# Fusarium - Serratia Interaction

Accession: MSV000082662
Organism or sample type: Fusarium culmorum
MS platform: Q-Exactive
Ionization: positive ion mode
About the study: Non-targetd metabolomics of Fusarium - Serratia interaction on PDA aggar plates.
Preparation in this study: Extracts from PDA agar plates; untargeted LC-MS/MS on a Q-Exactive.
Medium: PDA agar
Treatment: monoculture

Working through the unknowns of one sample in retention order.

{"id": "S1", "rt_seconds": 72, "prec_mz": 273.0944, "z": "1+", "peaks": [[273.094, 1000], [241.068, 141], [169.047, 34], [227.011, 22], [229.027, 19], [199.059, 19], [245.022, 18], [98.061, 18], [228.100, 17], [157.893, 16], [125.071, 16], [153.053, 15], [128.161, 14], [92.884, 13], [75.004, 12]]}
Tentative composition C10H18NaO7+. This scan alone may not settle the call.
Assigned peaks: 153.053 C6H10NaO3+; 169.047 C6H10NaO4+; 199.059 C7H12NaO5+ loss of C3H6O2; 241.068 C9H14NaO6+ loss of CH4O; 273.094 C10H18NaO7+ (precursor)

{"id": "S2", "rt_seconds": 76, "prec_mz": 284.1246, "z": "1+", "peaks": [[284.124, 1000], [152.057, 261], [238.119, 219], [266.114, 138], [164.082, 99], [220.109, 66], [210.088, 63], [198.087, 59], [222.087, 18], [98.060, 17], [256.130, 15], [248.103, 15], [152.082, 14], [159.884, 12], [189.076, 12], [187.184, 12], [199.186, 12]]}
Losses from the precursor: H2O to 266.114, CH2O2 to 238.119, CH2O2 + H2O to 220.109. Small ions: 152.082 C7H10N3O+, 98.060 C5H8NO+.

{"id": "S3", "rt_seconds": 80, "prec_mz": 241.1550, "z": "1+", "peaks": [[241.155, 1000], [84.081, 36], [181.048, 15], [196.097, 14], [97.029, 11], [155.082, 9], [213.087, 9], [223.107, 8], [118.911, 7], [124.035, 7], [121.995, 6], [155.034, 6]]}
Tentative composition C12H21N2O3+.
Assigned peaks: 84.081 C5H10N+; 97.029 C5H5O2+; 155.082 C7H11N2O2+ loss of C5H10O; 196.097 C10H14NO3+ loss of C2H7N; 241.155 C12H21N2O3+ (precursor)
